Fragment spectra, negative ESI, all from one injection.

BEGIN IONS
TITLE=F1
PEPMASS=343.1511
67.8898 15
103.0919 11
116.0708 45
299.1609 100 C19H23O3-
343.1513 28 C20H23O5- (precursor)
END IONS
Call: Ion formula probably C20H23O5-. Observed at 62 s. Energy setting: 57.

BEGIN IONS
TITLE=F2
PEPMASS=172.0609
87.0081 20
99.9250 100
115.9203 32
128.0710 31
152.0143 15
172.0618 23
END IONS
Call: Losses from the precursor: CO2 to 128.0710. Observed at 63 s. Energy setting: 57.

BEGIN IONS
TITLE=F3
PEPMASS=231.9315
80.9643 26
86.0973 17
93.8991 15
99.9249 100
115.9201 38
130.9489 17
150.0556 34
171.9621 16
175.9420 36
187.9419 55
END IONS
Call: Reads as inorganic or metal-containing ion. Observed at 63 s. Energy setting: 57.

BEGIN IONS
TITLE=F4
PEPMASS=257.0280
73.0286 31 C3H5O2-
99.0084 5 C4H3O3-
117.0185 100 C4H5O4-
213.1254 5
257.0279 5 C10H9O8- (precursor)
END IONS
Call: Ion formula probably C10H9O8-. This scan alone may not settle the call. Observed at 64 s. Energy setting: 57.

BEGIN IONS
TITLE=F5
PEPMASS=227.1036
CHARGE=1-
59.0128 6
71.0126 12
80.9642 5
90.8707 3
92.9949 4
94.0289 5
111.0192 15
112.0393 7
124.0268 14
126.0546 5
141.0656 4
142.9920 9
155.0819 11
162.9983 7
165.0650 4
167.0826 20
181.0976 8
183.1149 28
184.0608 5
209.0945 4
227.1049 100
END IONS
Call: Losses from the precursor: CH2O2 to 181.0976, C2H4O2 to 167.0826. Observed at 64 s. Energy setting: 57.

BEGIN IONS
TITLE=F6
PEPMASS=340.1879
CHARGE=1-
77.9229 8
116.0705 16 C5H10NO2-
130.0863 31 C6H12NO2-
340.1881 100 C16H26N3O5- (precursor)
END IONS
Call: Likely formula C16H27N3O5 ([M-H]-, ion C16H26N3O5-). This scan alone may not settle the call. Observed at 66 s. Energy setting: 57.

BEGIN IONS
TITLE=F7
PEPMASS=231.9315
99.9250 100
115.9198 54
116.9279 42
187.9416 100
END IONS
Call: Reads as inorganic or metal-containing ion. Observed at 68 s. Energy setting: 57.

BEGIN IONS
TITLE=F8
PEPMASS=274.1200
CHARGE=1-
111.0191 18 C4H3N2O2-
124.0272 43
158.0611 18 C10H8NO-
161.8897 11
203.0828 52 C11H11N2O2-
215.0818 30 C12H11N2O2-
274.1208 100 C14H16N3O3- (precursor)
END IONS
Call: Likely Cyclo(S-Phe-S-Gln), NC(=O)CCC1NC(=O)C(Cc2ccccc2)NC1=O or a close isomer (C14H17N3O3, [M-H]-). Class: Carboxylic acids and derivatives. Observed at 68 s. Energy setting: 57.
Chance of each structure for C14H17N3O3 [M-H]-: Cyclo(S-Phe-S-Gln), NC(=O)CCC1NC(=O)C(Cc2ccccc2)NC1=O (0.71); none of these (0.29)

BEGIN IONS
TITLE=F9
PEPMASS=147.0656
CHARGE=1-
57.0336 17 C3H5O-
59.0128 33 C2H3O2-
69.9973 8
71.0491 26 C4H7O-
79.1005 7
85.0286 97 C4H5O2-
87.9245 11
101.0235 41 C4H5O3-
102.9481 25
103.0391 31 C4H7O3-
105.9346 10
147.0657 100 C6H11O4- (precursor)
END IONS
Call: Ion formula probably C6H11O4-. Observed at 69 s. Energy setting: 57.

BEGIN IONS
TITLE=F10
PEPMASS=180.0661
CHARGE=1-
92.0892 3
123.0316 17
138.0551 37 C7H8NO2-
180.0661 100 C9H10NO3- (precursor)
END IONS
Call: Likely formula C9H11NO3 ([M-H]-, ion C9H10NO3-). Observed at 70 s. Energy setting: 57.
Chance of each structure for C9H11NO3 [M-H]-: N-(2-hydroxy-4-methoxyphenyl)acetamide, COc1ccc(NC(C)=O)c(O)c1 (0.10); N-(2,5-dihydroxyphenyl)-N-methylacetamide, CC(=O)N(C)c1cc(O)ccc1O (0.06); none of these (0.84)

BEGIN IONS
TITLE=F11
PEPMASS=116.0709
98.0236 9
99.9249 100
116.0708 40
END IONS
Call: Ion formula C5H10NO2-; adduct and structure open. May be an in-source fragment. The spectrum may be mixed. Observed at 70 s. Energy setting: 57.

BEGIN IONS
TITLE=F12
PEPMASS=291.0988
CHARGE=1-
79.9562 8
88.0395 26 C3H6NO2-
114.0549 5 C5H8NO2-
116.0501 10 C8H6N-
116.9947 5 C2HN2O4-
130.0653 9 C9H8N-
131.0367 10
132.0449 11 C8H6NO-
132.0815 9 C9H10N-
185.1081 9 C12H13N2-
203.1190 41 C12H15N2O-
229.1758 5
247.1092 34 C13H15N2O3-
291.0989 100 C14H15N2O5- (precursor)
END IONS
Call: Ion formula probably C14H15N2O5-. Observed at 71 s. Energy setting: 57.

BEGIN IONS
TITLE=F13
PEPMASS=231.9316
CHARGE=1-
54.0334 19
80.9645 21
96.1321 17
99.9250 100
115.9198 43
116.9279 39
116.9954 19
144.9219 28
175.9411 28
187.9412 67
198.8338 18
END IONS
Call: Reads as inorganic or metal-containing ion. Observed at 72 s. Energy setting: 57.

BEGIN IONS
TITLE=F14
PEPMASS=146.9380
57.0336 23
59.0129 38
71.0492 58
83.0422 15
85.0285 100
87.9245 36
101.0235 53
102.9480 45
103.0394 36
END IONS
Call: Losses from the precursor: CO2 to 102.9480. The spectrum may be mixed. Observed at 72 s. Energy setting: 57.

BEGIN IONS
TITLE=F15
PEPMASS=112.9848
68.9949 100 CF3-
112.9845 4 C2F3O2- (precursor)
END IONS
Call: Likely Trifluoroacetic acid, O=C(O)C(F)(F)F (C2HF3O2, [M-H]-). Class: Carboxylic acids and derivatives. This scan alone may not settle the call. Observed at 72 s. Energy setting: 57.
Chance of each structure for C2HF3O2 [M-H]-: Trifluoroacetic acid, O=C(O)C(F)(F)F (0.78); none of these (0.22)

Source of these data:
Instrument: Thermo Q Exactive HF hybrid Orbitrap
Study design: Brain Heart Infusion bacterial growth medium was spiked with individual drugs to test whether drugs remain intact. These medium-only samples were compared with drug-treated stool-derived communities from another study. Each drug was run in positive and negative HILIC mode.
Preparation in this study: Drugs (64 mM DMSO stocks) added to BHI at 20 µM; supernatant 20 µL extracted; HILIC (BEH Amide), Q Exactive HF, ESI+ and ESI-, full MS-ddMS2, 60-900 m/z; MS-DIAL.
Run type: medium control
Material: bacterial growth medium
Dose: 20 µM
Medium: Brain Heart Infusion
Treatment: Trihexyphenidylhydrochloride
Study: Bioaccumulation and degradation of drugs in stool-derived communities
